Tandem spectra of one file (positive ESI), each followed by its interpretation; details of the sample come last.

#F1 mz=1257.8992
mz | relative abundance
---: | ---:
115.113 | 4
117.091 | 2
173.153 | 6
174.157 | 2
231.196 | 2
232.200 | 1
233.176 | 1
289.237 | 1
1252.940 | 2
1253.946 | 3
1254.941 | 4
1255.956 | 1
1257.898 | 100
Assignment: Low-mass fragments fit 117.091 C6H13O2+, 115.113 C7H15O+. tR 521 s.

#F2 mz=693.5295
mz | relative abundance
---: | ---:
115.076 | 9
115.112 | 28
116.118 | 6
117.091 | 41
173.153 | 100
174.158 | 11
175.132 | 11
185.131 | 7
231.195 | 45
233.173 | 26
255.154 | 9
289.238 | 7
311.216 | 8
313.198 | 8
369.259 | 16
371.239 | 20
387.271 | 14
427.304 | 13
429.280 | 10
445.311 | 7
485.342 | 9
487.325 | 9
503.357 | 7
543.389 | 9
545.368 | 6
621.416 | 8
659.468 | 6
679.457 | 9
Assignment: Low-mass fragments fit 116.118 C5H14N3+, 115.076 C6H11O2+. tR 534 s.

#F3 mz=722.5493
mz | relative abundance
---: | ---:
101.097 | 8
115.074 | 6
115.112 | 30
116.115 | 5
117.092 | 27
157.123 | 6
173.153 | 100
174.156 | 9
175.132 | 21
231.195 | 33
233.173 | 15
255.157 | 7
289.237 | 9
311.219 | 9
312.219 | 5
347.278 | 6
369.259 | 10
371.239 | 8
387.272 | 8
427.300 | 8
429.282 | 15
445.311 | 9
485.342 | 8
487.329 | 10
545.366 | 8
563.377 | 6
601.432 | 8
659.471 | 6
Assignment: Low-mass fragments fit 157.123 C9H17O2+, 117.092 C6H13O2+, 101.097 C6H13O+. tR 543 s.

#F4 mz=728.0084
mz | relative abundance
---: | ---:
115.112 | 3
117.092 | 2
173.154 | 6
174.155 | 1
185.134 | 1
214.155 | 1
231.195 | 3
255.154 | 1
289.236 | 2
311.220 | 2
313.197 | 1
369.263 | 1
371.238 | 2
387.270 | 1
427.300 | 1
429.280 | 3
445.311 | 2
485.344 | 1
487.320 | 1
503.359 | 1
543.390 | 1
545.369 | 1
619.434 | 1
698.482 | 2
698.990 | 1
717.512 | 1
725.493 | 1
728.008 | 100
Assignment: Low-mass fragments fit 117.092 C6H13O2+. tR 543 s.

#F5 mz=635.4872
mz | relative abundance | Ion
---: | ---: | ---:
115.112 | 59 | C7H15O+
117.091 | 55 | C6H13O2+
157.123 | 15 | C9H17O2+
173.153 | 100 | 
174.157 | 16 | 
175.134 | 26 | 
176.135 | 15 | 
231.196 | 41 | C13H27O3+
232.194 | 22 | 
233.173 | 28 | 
291.213 | 14 | 
313.194 | 13 | C24H25+
369.263 | 16 | C21H37O5+
371.243 | 18 | 
387.276 | 13 | C21H39O6+
389.248 | 23 | 
390.258 | 13 | 
429.282 | 33 | 
445.314 | 14 | C24H45O7+
447.314 | 13 | C27H43O5+
485.347 | 14 | C27H49O7+
487.319 | 18 | 
488.327 | 13 | 
503.357 | 20 | 
543.386 | 18 | 
563.375 | 25 | 
619.449 | 15 | 
621.417 | 22 | 
Assignment: Ion formula probably C38H67O7+. This scan alone may not settle the call. tR 515 s.

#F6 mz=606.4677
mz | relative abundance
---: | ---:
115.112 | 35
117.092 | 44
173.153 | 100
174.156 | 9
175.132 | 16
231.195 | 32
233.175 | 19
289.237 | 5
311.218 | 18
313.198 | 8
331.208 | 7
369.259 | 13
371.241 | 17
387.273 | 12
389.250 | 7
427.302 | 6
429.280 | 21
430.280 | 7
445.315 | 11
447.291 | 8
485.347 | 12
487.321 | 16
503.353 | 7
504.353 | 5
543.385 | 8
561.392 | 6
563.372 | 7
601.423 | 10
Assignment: Low-mass fragments fit 117.092 C6H13O2+, 115.112 C7H15O+. tR 507 s.

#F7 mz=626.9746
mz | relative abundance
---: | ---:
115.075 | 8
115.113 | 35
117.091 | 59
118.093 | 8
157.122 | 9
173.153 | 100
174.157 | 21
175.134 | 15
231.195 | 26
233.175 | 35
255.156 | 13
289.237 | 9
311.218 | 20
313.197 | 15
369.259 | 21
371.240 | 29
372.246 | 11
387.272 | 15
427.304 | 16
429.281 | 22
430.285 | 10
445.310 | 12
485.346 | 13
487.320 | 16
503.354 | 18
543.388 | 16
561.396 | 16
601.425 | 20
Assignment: Low-mass fragments fit 117.091 C6H13O2+, 115.113 C7H15O+. tR 517 s.

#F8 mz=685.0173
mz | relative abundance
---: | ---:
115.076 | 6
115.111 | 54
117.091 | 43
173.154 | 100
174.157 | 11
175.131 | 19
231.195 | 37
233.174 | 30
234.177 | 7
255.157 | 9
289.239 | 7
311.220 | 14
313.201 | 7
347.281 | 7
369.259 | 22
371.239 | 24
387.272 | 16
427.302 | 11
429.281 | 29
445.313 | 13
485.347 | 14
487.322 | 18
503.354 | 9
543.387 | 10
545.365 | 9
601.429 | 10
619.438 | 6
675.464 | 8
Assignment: Low-mass fragments fit 115.076 C6H11O2+. tR 536 s.

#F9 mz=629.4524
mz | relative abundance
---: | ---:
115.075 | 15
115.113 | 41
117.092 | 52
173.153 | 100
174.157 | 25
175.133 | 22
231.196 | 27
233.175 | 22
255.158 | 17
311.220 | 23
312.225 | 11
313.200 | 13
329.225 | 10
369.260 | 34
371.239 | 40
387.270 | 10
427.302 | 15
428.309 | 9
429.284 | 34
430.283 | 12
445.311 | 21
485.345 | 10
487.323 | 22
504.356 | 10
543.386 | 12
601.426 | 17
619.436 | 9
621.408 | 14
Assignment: Low-mass fragments fit 117.092 C6H13O2+, 115.113 C7H15O+. tR 516 s.

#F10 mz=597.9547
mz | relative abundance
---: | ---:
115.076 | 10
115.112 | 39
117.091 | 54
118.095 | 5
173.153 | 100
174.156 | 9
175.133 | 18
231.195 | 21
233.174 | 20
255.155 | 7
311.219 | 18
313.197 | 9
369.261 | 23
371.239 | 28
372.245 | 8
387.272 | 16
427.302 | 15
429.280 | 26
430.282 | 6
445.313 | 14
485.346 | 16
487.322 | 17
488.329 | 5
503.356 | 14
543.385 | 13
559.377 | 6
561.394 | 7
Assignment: Low-mass fragments fit 115.112 C7H15O+, 115.076 C6H11O2+. tR 510 s.

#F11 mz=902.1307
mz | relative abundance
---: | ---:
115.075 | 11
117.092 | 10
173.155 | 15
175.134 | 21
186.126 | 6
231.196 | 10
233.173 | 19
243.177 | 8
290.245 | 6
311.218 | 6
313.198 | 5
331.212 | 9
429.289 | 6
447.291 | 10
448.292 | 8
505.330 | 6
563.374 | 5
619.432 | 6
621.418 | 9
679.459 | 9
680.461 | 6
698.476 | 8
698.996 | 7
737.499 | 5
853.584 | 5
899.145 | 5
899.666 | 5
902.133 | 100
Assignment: Low-mass fragments fit 117.092 C6H13O2+. tR 541 s.

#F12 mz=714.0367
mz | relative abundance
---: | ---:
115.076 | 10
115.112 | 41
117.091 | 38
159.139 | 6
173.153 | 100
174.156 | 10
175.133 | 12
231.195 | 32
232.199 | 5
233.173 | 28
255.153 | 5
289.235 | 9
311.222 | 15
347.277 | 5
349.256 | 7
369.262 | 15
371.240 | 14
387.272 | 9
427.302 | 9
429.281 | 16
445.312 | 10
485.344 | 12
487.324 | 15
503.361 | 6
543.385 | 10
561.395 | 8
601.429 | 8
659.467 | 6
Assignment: Low-mass fragments fit 159.139 C9H19O2+, 115.112 C7H15O+, 115.076 C6H11O2+. tR 545 s.

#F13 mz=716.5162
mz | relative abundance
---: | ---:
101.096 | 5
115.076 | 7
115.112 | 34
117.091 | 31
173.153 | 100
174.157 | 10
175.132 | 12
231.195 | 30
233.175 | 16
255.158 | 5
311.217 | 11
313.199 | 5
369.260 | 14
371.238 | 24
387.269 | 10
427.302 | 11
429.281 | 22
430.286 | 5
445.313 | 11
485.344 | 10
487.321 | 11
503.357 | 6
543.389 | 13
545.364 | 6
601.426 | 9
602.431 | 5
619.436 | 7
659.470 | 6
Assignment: Low-mass fragments fit 115.112 C7H15O+, 115.076 C6H11O2+. tR 545 s.

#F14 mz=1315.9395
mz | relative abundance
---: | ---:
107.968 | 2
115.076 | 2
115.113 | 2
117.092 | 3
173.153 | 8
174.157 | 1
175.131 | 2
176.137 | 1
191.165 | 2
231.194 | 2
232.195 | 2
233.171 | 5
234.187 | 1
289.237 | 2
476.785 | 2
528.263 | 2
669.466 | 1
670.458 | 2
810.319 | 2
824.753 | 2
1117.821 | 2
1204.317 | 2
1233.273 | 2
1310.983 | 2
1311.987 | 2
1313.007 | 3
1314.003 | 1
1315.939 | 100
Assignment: Low-mass fragments fit 117.092 C6H13O2+, 115.076 C6H11O2+. tR 531 s.

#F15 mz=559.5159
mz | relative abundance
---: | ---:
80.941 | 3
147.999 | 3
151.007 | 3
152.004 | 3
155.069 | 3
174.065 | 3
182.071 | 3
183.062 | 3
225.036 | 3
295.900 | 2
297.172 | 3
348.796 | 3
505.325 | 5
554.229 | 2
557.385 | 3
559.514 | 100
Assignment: Ion formula probably C34H68N2NaO2+. Another ion of the same compound would help confirm this. tR 523 s.

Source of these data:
Source: Homo sapiens
MS platform: maXis
Treatment: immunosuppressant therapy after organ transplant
Extract: methanol 100%
Material: axilla skin swab
Time: lab visit
Clinical group: transplant recipients, chronic illness
Side: Left
Method: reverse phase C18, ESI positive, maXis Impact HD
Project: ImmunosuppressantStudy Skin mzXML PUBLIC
